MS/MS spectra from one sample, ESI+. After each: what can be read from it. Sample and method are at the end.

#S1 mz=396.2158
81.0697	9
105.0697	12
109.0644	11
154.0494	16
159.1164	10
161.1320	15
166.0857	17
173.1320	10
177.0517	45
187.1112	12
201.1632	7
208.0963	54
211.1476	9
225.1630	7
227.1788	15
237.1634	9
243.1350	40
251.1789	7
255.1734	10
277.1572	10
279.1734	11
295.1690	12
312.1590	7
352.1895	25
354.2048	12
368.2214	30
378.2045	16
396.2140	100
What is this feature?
Mass differences fit H2O to 378.2045, CO to 368.2214, C2H2O to 354.2048. Composition C24H30NO4+; not identified further. This scan alone may not settle the call. Confidence 0.94. Observed at 5.6 min.

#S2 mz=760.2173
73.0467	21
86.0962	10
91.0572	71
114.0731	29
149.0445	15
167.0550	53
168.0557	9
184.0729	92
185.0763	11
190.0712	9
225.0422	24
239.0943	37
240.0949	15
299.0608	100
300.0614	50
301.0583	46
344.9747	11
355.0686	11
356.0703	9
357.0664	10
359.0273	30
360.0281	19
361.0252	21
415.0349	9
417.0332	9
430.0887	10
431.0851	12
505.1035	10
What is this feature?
Reads as siloxane background ion. Confidence 0.95. Observed at 11.2 min.

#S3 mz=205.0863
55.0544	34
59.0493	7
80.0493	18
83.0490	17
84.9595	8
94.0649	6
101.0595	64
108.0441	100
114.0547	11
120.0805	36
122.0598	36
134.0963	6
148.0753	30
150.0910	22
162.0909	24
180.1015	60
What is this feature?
Small ions: 83.0490 C5H7O+, 80.0493 C5H6N+, 55.0544 C4H7+. Observed at 2.8 min.

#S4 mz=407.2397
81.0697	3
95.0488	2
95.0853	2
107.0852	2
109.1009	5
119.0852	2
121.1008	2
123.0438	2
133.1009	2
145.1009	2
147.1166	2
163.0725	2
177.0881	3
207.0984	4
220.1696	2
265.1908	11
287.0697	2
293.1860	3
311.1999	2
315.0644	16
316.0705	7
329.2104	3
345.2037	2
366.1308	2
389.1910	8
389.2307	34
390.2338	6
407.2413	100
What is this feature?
Small ions: 109.1009 C8H13+, 95.0853 C7H11+, 81.0697 C6H9+. Observed at 4.4 min.

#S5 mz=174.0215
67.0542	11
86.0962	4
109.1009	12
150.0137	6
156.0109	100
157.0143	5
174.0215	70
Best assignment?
Mass differences fit H2O to 156.0109. Best ion formula, uncertain: C6H8NO3S+. Confidence 0.64. Observed at 0.8 min.
Possible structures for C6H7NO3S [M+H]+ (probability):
- 14% 2-(1-hydroxyethyl)-1,3-thiazole-4-carboxylic acid, CC(O)c1nc(C(=O)O)cs1
- 86% something else

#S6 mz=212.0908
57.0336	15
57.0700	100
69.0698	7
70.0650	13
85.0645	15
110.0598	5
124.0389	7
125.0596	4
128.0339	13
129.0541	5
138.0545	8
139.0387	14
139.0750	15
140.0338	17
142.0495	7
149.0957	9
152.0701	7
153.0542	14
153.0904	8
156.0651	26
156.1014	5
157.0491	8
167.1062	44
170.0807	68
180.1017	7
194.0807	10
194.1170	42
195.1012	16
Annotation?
Mass differences fit C2H2O to 170.0807. Composition C10H14NO4+; not identified further. This scan alone may not settle the call. Confidence 0.96. Observed at 4.6 min.

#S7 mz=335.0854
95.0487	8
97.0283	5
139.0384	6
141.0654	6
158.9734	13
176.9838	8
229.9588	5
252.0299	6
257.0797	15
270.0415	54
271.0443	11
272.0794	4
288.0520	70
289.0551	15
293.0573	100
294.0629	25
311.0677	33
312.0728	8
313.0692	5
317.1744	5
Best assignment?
Likely calcium adduct ion: CaC11H21NO8+. Confidence 0.54. Observed at 0.7 min.

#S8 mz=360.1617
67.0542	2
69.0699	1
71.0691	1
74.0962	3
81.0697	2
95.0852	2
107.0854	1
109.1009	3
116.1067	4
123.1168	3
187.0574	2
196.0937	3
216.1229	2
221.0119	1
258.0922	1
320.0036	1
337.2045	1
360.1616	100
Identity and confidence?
Best ion formula, uncertain: C14H27NNaO8+. Confidence 0.68. Observed at 1.6 min.

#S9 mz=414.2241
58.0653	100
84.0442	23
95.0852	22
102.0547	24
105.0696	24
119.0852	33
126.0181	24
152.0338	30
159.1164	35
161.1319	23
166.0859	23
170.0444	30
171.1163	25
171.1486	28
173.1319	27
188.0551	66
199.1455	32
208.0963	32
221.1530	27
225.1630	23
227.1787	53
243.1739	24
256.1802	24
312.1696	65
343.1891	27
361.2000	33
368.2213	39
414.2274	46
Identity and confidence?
Small ions: 159.1164 C12H15+, 119.0852 C9H11+, 58.0653 C3H8N+. Tentative formulas, best first: C17H37NO8P+ (82% of fragment height); C22H33NNaO5+ (86% of fragment height). The first would be C17H36NO8P as [M+H]+. Observed at 4.8 min.

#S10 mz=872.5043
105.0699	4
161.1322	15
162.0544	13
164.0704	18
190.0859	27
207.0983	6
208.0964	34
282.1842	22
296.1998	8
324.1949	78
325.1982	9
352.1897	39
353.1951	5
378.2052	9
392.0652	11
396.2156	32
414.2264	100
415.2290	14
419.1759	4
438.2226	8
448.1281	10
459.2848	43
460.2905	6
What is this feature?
Best ion formula, uncertain: C50H70N3O10+. This ion alone may not settle the call. Confidence 0.55. Observed at 5.3 min.

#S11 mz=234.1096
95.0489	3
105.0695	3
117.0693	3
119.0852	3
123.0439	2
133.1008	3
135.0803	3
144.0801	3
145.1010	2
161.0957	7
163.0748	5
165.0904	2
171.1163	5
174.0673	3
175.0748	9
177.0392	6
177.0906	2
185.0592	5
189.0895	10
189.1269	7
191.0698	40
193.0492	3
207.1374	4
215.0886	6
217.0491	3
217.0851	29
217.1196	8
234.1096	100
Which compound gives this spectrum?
Mass differences fit CH3NO to 189.0895. Composition C11H17NNaO3+; not identified further. This ion alone may not settle the call. Observed at 3.5 min.

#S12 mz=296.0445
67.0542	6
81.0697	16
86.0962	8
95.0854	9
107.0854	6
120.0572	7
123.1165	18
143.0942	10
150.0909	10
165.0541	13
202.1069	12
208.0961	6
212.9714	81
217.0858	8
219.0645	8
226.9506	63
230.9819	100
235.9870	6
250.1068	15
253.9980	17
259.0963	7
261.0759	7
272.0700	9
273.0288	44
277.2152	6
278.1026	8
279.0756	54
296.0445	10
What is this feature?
Mass differences fit C3H6 to 253.9980. Small ions: 95.0854 C7H11+, 86.0962 C5H12N+, 81.0697 C6H9+. Observed at 3.5 min.

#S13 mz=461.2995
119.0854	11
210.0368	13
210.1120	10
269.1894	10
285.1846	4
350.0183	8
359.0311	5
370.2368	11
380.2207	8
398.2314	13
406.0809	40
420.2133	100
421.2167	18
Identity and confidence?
Mass differences fit C3H9NO2 to 370.2368. Small ions: 119.0854 C9H11+. Observed at 6.0 min.

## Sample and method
Organism: Alternaria
Mass spectrometer: Q Exactive
Study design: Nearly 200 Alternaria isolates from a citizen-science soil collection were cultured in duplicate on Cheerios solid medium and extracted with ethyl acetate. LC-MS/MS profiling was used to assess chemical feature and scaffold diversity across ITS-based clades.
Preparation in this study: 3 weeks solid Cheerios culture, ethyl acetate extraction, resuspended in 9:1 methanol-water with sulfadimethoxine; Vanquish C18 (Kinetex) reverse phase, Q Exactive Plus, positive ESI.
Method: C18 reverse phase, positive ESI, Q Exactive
Extract: ethyl acetate
Material: fungal culture extract
Time: 3 weeks
Title: Chemical and Genetic Fungal Diversity
Repository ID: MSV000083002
